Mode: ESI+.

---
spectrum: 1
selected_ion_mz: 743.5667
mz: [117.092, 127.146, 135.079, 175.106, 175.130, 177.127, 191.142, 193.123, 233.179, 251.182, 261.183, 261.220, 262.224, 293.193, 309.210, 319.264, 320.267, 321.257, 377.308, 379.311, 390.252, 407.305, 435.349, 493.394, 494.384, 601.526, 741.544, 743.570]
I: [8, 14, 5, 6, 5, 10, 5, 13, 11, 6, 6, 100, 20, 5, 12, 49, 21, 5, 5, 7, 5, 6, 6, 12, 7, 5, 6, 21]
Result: Formula candidates: C41H80N2O7P+ 0.10. It comes off at 520 s.

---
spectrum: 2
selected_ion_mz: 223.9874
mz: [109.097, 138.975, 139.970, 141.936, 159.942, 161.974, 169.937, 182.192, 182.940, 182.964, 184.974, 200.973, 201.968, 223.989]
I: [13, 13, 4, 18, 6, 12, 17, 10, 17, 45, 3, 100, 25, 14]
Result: Likely inorganic or metal-containing ion. This scan alone may not settle the call. It comes off at 533 s.

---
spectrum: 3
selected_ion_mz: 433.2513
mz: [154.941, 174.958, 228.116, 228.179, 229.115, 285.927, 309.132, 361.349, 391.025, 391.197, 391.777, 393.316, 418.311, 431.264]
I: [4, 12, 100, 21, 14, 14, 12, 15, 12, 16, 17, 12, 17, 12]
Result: Best ion formula, uncertain: C18H38N2NaO8+. This ion alone may not settle the call. It comes off at 562 s.

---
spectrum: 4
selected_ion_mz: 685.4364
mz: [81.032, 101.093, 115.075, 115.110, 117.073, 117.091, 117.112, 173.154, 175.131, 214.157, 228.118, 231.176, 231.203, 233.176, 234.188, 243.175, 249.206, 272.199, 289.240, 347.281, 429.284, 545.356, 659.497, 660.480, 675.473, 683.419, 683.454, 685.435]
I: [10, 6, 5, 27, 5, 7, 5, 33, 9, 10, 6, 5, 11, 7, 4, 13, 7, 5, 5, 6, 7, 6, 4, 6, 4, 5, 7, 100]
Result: Composition C42H63NaO4P+; not identified further. This ion alone may not settle the call. It comes off at 566 s.

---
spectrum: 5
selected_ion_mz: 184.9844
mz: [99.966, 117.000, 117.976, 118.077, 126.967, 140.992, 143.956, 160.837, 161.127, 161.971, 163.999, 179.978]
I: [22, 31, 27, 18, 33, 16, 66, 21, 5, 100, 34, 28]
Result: Likely inorganic or metal-containing ion. This scan alone may not settle the call. It comes off at 569 s.

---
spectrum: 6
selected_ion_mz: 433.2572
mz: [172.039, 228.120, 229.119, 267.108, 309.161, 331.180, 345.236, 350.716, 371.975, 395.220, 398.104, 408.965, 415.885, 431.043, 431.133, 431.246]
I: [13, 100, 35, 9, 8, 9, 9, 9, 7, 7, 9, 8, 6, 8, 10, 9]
ann: [null, null, null, "C10H19O8+ loss of C8H19N2Na", null, "C13H28N2NaO6+ loss of C5H10O2", null, null, null, null, null, null, null, null, null, null]
Result: Tentatively Dexpanthenol, CC(C)(CO)C(O)C(=O)NCCCO (C9H19NO4, [2M+Na]+). This ion alone may not settle the call. It comes off at 570 s.

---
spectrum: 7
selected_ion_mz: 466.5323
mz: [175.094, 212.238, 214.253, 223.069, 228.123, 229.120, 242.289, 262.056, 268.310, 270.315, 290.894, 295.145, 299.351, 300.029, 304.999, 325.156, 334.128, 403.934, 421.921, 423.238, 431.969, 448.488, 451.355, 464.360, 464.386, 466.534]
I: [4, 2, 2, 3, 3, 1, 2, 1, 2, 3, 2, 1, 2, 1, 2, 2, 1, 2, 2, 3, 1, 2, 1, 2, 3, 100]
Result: Best ion formula, uncertain: C32H68N+. This scan alone may not settle the call. It comes off at 573 s.

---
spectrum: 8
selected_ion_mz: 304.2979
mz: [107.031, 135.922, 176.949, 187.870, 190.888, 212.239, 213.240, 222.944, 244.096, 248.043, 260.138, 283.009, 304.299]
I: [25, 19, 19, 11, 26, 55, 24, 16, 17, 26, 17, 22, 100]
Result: Composition C21H38N+; not identified further. This scan alone may not settle the call. Much of the strong signal is not assigned to this ion. It comes off at 586 s.

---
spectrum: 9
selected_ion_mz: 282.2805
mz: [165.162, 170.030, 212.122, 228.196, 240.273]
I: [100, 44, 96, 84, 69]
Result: Best ion formula, uncertain: C18H36NO+. This scan alone may not settle the call. It comes off at 596 s.

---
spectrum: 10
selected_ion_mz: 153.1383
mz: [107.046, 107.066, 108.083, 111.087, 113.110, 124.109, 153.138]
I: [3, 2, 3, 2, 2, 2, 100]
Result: Composition C9H17N2+; not identified further. This scan alone may not settle the call. It comes off at 597 s.

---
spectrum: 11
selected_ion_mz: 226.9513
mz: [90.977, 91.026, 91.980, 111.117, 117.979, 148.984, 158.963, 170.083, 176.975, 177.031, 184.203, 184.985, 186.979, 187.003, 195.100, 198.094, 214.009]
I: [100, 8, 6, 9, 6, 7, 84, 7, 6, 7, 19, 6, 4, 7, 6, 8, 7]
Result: Likely inorganic or metal-containing ion. It comes off at 597 s.

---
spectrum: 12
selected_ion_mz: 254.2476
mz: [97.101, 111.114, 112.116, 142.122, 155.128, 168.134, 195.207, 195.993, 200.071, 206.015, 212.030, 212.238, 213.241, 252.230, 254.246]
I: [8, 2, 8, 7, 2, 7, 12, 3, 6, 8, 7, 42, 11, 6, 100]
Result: Ion C16H32NO+, likely [M+H]+ of C16H31NO; structure open. It comes off at 597 s.

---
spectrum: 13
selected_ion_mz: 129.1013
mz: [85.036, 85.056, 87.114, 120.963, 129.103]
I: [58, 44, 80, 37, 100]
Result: Best ion formula, uncertain: C6H13N2O+. Much of the strong signal is not assigned to this ion. It comes off at 598 s.

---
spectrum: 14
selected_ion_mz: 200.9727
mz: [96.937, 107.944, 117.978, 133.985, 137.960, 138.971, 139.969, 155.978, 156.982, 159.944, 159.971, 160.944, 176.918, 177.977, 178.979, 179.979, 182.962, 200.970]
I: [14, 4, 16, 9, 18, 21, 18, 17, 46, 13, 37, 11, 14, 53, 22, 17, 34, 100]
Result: Losses from the precursor: H2O to 182.962, CO2 to 156.982. It comes off at 599 s.

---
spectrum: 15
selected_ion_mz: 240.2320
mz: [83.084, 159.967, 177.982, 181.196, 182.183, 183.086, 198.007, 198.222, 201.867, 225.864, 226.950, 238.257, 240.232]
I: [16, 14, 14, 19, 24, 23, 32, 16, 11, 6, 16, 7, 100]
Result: Composition C15H30NO+; not identified further. This scan alone may not settle the call. It comes off at 599 s.

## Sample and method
Sample origin: Homo sapiens
Instrument: maXis
Preparation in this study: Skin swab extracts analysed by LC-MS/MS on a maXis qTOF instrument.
Material: skin swab extract
Project: skin swabs
MassIVE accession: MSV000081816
